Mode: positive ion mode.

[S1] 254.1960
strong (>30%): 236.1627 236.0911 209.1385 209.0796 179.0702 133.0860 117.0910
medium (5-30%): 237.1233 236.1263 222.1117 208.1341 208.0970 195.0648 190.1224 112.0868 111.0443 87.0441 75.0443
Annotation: Fragments with one fitting formula: 112.0868 C5H10N3+. No formula scored well. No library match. Retention time: 2.3 min.

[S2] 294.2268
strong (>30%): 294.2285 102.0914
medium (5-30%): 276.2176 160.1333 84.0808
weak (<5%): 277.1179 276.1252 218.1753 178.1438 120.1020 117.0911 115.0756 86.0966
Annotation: Fragments with one fitting formula: 160.1333 C8H18NO2+, 102.0914 C5H12NO+, 84.0808 C5H10N+. No formula scored well. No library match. Retention time: 2.3 min.

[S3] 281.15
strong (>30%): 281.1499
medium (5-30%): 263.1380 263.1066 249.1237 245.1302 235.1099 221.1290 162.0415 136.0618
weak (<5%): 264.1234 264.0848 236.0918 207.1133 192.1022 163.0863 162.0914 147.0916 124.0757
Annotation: Fragments with one fitting formula: 147.0916 C9H11N2+, 136.0618 C5H6N5+, 124.0757 C7H10NO+. Commonly read as 136.0618 (protonated adenine), though other structures fit. No formula scored well. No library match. Retention time: 2.3 min.

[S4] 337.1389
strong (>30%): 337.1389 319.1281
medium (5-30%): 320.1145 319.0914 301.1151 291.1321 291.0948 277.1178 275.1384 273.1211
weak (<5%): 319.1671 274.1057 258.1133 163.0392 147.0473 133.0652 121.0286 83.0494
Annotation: Fragments with one fitting formula: 83.0494 C5H7O+. No formula scored well. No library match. Retention time: 2.3 min.

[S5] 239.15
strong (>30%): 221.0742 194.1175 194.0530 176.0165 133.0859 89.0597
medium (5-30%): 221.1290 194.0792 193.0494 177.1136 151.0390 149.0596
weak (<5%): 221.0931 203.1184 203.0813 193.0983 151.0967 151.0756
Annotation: Fragments with one fitting formula: 133.0859 C6H13O3+, 89.0597 C4H9O2+. Commonly read as 133.0859 (polyethylene glycol unit), 89.0597 (polyethylene glycol unit), though other structures fit. No formula scored well. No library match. Retention time: 2.3 min.

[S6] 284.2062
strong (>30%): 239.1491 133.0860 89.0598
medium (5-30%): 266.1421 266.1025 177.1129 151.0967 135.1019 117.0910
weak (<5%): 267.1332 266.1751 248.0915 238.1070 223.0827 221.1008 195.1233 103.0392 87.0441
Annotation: Fragments with one fitting formula: 151.0967 C6H15O4+, 135.1019 C6H15O3+. No formula scored well. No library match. Retention time: 2.3 min.

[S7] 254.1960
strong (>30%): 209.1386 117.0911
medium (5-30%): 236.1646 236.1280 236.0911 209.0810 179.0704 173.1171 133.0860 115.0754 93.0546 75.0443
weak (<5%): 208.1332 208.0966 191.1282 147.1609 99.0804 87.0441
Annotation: Fragments with one fitting formula: 93.0546 C3H9O3+. No formula scored well. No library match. Retention time: 2.4 min.

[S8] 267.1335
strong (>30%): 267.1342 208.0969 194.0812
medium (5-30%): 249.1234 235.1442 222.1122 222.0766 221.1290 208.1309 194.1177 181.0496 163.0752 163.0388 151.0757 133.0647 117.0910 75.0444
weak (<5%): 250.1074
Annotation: Reads as calcium adduct ion (CaC7H23N4O4+). (p = 0.64). Retention time: 2.4 min.

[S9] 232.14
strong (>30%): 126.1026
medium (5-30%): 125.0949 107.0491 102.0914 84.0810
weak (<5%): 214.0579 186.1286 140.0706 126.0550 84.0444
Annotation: Fragments with one fitting formula: 126.1026 C6H12N3+, 107.0491 C7H7O+. No formula scored well. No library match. Retention time: 2.4 min.

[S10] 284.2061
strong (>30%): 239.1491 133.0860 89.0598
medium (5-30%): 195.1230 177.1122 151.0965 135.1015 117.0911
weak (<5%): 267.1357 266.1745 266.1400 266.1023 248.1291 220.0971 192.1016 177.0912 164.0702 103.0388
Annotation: Fragments with one fitting formula: 151.0965 C6H15O4+, 135.1015 C6H15O3+. No formula scored well. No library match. Retention time: 2.4 min.

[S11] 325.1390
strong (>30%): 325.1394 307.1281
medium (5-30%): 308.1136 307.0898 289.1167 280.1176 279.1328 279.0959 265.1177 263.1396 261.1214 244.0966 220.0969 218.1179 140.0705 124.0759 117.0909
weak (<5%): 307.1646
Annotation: Fragments with one fitting formula: 140.0705 C7H10NO2+, 124.0759 C7H10NO+, 117.0909 C6H13O2+. No formula scored well. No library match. Retention time: 2.4 min.

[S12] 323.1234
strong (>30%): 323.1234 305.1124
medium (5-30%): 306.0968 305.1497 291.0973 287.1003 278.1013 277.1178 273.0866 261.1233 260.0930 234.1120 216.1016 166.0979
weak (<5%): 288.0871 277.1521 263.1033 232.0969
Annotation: Fragments with one fitting formula: 166.0979 C8H12N3O+. No formula scored well. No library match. Retention time: 2.4 min.

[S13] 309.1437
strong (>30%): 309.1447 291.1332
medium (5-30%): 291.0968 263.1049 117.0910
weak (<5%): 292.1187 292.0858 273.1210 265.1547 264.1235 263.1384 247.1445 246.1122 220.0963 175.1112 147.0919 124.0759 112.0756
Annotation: Fragments with one fitting formula: 147.0919 C9H11N2+, 124.0759 C7H10NO+, 117.0910 C6H13O2+, 112.0756 C6H10NO+. No formula scored well. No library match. Retention time: 2.5 min.

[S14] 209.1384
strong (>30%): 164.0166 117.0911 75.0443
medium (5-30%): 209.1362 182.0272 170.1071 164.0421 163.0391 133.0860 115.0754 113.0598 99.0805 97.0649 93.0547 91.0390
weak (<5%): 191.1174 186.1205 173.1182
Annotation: Fragments with one fitting formula: 133.0860 C6H13O3+, 117.0911 C6H13O2+, 93.0547 C3H9O3+, 91.0390 C3H7O3+, 75.0443 C3H7O2+. Commonly read as 133.0860 (polyethylene glycol unit), though other structures fit. No formula scored well. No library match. Retention time: 2.5 min.

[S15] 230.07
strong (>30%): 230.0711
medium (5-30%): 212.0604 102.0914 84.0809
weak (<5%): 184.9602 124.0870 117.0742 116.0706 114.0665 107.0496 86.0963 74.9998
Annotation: Fragments with one fitting formula: 124.0870 C6H10N3+, 116.0706 C5H10NO2+, 114.0665 C4H8N3O+, 102.0914 C5H12NO+, 84.0809 C5H10N+. Commonly read as 84.0809 (lysine or pipecolate immonium), though other structures fit. No formula scored well. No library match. Retention time: 2.5 min.

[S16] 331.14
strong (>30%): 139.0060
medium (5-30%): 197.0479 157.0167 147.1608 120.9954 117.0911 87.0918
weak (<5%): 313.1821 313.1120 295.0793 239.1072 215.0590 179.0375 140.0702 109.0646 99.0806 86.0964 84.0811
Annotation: Fragments with one fitting formula: 147.1608 C6H19N4+, 117.0911 C6H13O2+, 87.0918 C4H11N2+. No formula scored well. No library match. Retention time: 2.5 min.

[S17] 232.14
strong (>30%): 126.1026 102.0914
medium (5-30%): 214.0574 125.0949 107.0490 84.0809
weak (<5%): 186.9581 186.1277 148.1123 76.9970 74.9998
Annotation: Fragments with one fitting formula: 126.1026 C6H12N3+, 107.0490 C7H7O+. No formula scored well. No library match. Retention time: 2.5 min.

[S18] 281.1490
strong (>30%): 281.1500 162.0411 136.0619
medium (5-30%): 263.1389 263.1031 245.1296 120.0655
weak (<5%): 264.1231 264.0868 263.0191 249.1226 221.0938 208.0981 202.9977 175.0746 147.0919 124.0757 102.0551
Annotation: Fragments with one fitting formula: 162.0411 C6H4N5O+, 136.0619 C5H6N5+, 120.0655 C4H10NO3+. Commonly read as 136.0619 (protonated adenine), though other structures fit. No formula scored well. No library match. Retention time: 2.6 min.

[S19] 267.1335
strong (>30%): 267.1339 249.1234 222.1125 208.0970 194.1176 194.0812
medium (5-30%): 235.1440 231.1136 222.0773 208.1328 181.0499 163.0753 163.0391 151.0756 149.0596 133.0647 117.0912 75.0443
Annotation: Reads as calcium adduct ion (CaC7H23N4O4+). (p = 0.64). Retention time: 2.6 min.

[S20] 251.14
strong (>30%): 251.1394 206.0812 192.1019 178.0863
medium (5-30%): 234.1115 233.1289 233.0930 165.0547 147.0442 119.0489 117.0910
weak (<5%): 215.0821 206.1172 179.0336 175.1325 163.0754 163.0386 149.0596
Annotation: Fragments with one fitting formula: 117.0910 C6H13O2+. No formula scored well. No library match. Retention time: 2.6 min.

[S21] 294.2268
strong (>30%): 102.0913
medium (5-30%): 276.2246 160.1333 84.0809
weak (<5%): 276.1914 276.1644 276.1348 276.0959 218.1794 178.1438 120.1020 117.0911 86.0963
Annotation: Fragments with one fitting formula: 160.1333 C8H18NO2+, 102.0913 C5H12NO+, 84.0809 C5H10N+. No formula scored well. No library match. Retention time: 2.6 min.

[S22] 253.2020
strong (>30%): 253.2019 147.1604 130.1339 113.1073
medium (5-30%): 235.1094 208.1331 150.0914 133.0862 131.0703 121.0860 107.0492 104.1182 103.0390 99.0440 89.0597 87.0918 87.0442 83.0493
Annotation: Fragments with one fitting formula: 150.0914 C9H12NO+, 147.1604 C6H19N4+, 130.1339 C6H16N3+, 121.0860 C5H13O3+, 113.1073 C6H13N2+, 104.1182 C4H14N3+, 87.0918 C4H11N2+. No formula scored well. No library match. Retention time: 2.6 min.

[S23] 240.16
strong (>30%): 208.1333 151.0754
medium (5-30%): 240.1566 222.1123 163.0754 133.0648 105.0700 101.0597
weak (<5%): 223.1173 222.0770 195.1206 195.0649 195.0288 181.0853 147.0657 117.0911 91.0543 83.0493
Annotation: Fragments with one fitting formula: 105.0700 C8H9+, 101.0597 C5H9O2+. No formula scored well. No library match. Retention time: 2.6 min.

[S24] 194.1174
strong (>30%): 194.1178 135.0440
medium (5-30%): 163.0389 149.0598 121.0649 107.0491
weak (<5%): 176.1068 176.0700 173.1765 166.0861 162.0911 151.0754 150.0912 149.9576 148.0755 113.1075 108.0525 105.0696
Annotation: Fragments with one fitting formula: 121.0649 C8H9O+, 113.1075 C6H13N2+, 107.0491 C7H7O+. No formula scored well. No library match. Retention time: 2.6 min.

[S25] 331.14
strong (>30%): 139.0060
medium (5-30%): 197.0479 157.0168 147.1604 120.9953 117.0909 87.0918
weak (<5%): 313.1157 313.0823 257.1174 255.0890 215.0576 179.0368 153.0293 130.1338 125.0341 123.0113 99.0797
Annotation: Fragments with one fitting formula: 147.1604 C6H19N4+, 117.0909 C6H13O2+, 87.0918 C4H11N2+. No formula scored well. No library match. Retention time: 2.6 min.

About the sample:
Source given for the study: environmental samples
Mass spectrometer: Q Exactive
Preparation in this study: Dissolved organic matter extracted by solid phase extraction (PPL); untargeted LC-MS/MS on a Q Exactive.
Run details: material: coral reef dissolved organic matter (PPL extract); extract: solid phase extraction PPL; setting: coral reef incubation experiment
Study: Coral reef DOM - REACTOME Hawaii 2017
Keywords: Coral, Incubation, Marine DOM
